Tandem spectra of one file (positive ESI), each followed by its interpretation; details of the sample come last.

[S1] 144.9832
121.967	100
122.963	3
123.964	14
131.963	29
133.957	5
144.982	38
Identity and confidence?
Tentative composition C5H2N2NaS+. This scan alone may not settle the call. Much of the strong signal is not assigned to this ion. RT 14.4 min.

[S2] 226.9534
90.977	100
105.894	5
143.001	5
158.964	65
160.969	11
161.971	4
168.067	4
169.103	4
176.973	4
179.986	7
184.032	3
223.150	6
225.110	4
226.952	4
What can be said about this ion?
Reads as inorganic or metal-containing ion. RT 14.6 min.

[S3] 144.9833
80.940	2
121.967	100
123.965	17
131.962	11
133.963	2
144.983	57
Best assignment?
Reads as inorganic or metal-containing ion. RT 14.6 min.

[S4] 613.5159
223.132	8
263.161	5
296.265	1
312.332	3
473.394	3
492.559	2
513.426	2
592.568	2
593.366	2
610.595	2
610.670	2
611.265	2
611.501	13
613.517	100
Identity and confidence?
Tentative composition C40H69O4+. This scan alone may not settle the call. RT 14.4 min.

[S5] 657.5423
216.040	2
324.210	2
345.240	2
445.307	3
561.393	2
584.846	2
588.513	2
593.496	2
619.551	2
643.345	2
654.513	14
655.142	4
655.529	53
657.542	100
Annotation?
Tentative composition C40H74NaO5+. This scan alone may not settle the call. RT 14.5 min.

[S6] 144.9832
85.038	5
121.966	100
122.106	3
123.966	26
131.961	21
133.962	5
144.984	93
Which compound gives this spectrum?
Tentative composition C5H2N2NaS+. This scan alone may not settle the call. Much of the strong signal is not assigned to this ion. RT 14.4 min.

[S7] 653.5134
133.955	1
149.097	1	C10H13O+
194.129	1
247.167	3	C14H24NaO2+
275.167	2	C17H23O3+
289.181	3
303.193	2
346.250	4
586.518	4
587.523	3
589.455	2
615.535	2
651.505	2
653.513	100	C40H70NaO5+ precursor
What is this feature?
Tentative composition C40H70NaO5+. This ion alone may not settle the call. RT 14.0 min.

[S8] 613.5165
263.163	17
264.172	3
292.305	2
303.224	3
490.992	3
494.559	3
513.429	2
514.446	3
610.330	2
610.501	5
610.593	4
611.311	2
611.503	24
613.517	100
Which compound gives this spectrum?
Tentative composition C40H69O4+. This scan alone may not settle the call. RT 14.3 min.

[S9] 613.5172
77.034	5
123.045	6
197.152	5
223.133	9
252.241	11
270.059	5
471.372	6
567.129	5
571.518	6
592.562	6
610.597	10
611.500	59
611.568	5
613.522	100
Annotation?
Tentative composition C40H69O4+. This scan alone may not settle the call. RT 14.2 min.

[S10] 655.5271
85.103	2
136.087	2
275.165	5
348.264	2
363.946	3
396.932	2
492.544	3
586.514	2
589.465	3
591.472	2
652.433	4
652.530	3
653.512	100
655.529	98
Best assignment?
Tentative composition C40H72NaO5+. This scan alone may not settle the call. RT 14.2 min.

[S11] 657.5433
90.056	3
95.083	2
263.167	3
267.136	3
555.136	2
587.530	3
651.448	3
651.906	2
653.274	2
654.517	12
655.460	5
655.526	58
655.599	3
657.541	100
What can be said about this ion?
Tentative composition C40H74NaO5+. This scan alone may not settle the call. RT 14.4 min.

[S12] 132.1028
86.096	73	C5H12N+ loss of CH2O2
87.101	8
118.024	10
120.027	6
121.966	6
132.104	100	C6H14NO2+ precursor
What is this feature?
C6H14NO2+; most likely C6H13NO2 as [M+H]+. No structure assigned. This scan alone may not settle the call. RT 14.3 min.
Possible structures for C6H13NO2 [M+H]+ (probability): Leucine, CC(C)CC(N)C(=O)O (27%) | something else (73%)

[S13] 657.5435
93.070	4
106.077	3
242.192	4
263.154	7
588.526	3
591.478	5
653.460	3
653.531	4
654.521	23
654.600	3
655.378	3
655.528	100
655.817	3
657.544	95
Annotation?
Reads as inorganic or metal-containing ion. RT 14.4 min.

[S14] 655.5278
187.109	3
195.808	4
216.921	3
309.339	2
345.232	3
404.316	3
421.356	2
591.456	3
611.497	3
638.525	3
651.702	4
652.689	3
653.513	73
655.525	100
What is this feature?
Tentative composition C40H72NaO5+. This scan alone may not settle the call. RT 14.3 min.

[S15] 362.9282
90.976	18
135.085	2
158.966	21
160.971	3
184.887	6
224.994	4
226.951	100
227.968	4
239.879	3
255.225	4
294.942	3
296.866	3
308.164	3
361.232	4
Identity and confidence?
Reads as inorganic or metal-containing ion. RT 14.7 min.

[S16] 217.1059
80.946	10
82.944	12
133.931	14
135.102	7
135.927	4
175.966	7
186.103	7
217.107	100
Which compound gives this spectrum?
Reads as inorganic or metal-containing ion. This scan alone may not settle the call. RT 14.5 min.

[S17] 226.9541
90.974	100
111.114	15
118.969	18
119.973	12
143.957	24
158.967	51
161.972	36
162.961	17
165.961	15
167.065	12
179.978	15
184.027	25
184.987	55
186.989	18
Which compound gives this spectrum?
Reads as inorganic or metal-containing ion. RT 14.1 min.

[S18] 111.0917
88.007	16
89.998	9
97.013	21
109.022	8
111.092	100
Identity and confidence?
Tentative composition C6H11N2+. This scan alone may not settle the call. RT 14.6 min.

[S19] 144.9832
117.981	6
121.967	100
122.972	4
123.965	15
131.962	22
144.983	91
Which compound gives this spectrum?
Reads as inorganic or metal-containing ion. RT 14.4 min.

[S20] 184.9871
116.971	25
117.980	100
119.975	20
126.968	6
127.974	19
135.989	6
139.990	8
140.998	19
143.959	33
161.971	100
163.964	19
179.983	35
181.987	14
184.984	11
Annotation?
Reads as inorganic or metal-containing ion. RT 14.7 min.

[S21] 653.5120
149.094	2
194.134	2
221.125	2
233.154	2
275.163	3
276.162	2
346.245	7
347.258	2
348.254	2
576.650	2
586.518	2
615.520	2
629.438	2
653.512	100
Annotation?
Tentative composition C40H70NaO5+. This ion alone may not settle the call. RT 14.0 min.

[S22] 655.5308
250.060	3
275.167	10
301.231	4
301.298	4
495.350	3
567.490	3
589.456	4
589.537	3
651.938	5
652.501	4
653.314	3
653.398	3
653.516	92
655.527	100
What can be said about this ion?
Tentative composition C40H72NaO5+. This scan alone may not settle the call. RT 14.3 min.

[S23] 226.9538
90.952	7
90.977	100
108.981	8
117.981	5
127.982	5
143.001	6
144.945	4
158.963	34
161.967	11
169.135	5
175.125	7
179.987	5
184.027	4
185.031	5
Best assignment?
Reads as inorganic or metal-containing ion. RT 14.5 min.

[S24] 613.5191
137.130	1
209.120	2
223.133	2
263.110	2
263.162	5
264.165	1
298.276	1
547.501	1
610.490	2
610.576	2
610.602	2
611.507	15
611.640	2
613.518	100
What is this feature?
Tentative composition C40H69O4+. This scan alone may not settle the call. RT 14.3 min.

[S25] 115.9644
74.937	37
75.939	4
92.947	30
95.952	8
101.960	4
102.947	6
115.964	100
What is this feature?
Reads as inorganic or metal-containing ion. This scan alone may not settle the call. RT 14.7 min.

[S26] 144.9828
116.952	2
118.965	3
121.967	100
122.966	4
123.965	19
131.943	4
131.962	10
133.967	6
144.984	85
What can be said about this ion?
Reads as inorganic or metal-containing ion. RT 14.4 min.

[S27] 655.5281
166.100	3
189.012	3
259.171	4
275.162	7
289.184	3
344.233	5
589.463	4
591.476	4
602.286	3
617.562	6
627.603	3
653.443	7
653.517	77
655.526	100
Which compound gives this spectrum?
Tentative composition C40H72NaO5+. This scan alone may not settle the call. RT 14.3 min.

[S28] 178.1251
91.054	3	C7H7+ loss of C4H9NO
95.086	4	C7H11+ loss of C4H5NO
119.048	25	C8H7O+ loss of C3H9N
119.096	6
121.046	2
136.085	7
150.109	5
176.128	6
178.124	100	C11H16NO+ precursor
Annotation?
Tentative composition C11H16NO+. RT 14.6 min.

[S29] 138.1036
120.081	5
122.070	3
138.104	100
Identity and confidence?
Tentative composition C7H12N3+. This scan alone may not settle the call. RT 14.6 min.

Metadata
Species: Mus musculus
Acquired on: maXis
Preparation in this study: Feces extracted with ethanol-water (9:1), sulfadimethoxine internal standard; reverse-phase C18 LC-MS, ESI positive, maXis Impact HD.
Time: 6 months
Antibiotics: none
Health: NASH, obese, no b or t cells
Strain: C57Bl/6
Extract: ethanol-water (9:1)
Treatment: high-fat diet
Method: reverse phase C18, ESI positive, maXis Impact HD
Material: feces
Data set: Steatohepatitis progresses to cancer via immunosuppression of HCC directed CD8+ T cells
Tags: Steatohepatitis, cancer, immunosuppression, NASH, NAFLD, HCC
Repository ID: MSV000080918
